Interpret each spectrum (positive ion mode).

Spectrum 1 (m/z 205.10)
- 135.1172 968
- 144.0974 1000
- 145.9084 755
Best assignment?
Likely inorganic or metal-containing ion. This scan alone may not settle the call. (p = 0.78). RT 19.3 min.

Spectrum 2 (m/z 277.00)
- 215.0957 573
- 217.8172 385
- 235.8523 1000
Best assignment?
Likely inorganic or metal-containing ion. This scan alone may not settle the call. (p = 0.78). RT 19.3 min.

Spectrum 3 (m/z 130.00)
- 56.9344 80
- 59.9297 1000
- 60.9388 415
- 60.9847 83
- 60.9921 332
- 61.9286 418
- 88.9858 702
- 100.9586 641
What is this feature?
Likely inorganic or metal-containing ion. (p = 0.80). RT 19.3 min.

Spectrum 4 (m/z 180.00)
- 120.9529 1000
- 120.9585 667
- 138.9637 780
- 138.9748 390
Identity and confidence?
Likely inorganic or metal-containing ion. This scan alone may not settle the call. (p = 0.78). RT 19.3 min.

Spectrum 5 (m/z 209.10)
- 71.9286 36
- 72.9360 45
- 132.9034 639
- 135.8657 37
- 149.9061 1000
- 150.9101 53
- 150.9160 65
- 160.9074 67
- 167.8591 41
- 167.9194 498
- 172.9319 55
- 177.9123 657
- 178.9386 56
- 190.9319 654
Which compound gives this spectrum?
Likely inorganic or metal-containing ion. (p = 0.80). RT 19.3 min.

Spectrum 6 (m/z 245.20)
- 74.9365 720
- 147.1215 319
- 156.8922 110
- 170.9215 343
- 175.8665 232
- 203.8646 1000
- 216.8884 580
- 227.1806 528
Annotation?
Likely inorganic or metal-containing ion. (p = 0.80). RT 19.3 min.

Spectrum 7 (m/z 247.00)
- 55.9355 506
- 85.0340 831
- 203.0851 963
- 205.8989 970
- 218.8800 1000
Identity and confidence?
Likely inorganic or metal-containing ion. This scan alone may not settle the call. (p = 0.78). RT 19.3 min.

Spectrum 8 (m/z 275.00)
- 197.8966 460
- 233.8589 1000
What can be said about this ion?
Likely inorganic or metal-containing ion. This scan alone may not settle the call. (p = 0.78). RT 19.3 min.

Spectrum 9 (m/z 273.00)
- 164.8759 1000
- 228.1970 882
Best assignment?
Likely inorganic or metal-containing ion. This scan alone may not settle the call. (p = 0.78). RT 19.3 min.

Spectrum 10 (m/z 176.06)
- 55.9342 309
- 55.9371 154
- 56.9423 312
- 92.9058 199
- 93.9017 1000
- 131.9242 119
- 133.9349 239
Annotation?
Likely inorganic or metal-containing ion. This scan alone may not settle the call. (p = 0.78). RT 19.3 min.

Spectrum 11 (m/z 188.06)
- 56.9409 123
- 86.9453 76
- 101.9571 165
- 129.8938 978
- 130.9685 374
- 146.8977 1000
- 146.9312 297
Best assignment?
Likely inorganic or metal-containing ion. (p = 0.80). RT 19.3 min.

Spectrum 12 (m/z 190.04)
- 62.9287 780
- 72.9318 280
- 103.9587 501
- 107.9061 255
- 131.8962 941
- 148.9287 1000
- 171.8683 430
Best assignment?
Likely inorganic or metal-containing ion. (p = 0.80). RT 19.3 min.

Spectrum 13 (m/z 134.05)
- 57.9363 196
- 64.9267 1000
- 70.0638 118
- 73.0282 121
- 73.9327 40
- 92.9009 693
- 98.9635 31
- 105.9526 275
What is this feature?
Likely inorganic or metal-containing ion. (p = 0.80). RT 19.3 min.

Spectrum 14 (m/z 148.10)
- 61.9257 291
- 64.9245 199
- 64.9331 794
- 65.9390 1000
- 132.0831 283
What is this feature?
Likely inorganic or metal-containing ion. This scan alone may not settle the call. (p = 0.78). RT 19.3 min.

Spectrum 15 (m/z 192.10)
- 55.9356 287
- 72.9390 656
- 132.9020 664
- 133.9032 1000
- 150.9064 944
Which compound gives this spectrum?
Likely inorganic or metal-containing ion. (p = 0.80). RT 19.3 min.

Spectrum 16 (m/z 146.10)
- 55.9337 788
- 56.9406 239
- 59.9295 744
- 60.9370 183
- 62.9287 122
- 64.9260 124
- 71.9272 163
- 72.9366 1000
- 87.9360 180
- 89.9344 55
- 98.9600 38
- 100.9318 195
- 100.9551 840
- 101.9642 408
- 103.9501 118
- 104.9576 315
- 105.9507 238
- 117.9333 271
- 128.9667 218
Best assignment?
Likely inorganic or metal-containing ion. (p = 0.80). RT 19.3 min.

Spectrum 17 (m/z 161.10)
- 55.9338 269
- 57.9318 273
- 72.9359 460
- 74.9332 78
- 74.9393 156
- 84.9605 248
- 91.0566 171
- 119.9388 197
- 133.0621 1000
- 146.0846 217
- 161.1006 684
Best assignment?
Likely inorganic or metal-containing ion. This scan alone may not settle the call. (p = 0.78). RT 19.3 min.

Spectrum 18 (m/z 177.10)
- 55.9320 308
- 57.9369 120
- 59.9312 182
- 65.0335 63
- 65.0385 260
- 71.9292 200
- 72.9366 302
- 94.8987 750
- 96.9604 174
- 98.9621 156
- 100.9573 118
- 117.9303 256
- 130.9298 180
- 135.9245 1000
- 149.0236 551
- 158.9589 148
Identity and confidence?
Likely inorganic or metal-containing ion. This scan alone may not settle the call. (p = 0.78). RT 19.3 min.

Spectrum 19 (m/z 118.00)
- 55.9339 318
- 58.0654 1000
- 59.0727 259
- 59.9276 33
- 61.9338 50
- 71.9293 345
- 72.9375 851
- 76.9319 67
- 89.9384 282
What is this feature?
Likely inorganic or metal-containing ion. (p = 0.80). RT 19.3 min.

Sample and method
Organism or sample type: Mus musculus
Mass spectrometer: ABI Sciex 5600 TripleTOF
Treatment: none (chow diet)
Material: serum
Genotype: Ahr heterozygous (Ahr+/-)
Sample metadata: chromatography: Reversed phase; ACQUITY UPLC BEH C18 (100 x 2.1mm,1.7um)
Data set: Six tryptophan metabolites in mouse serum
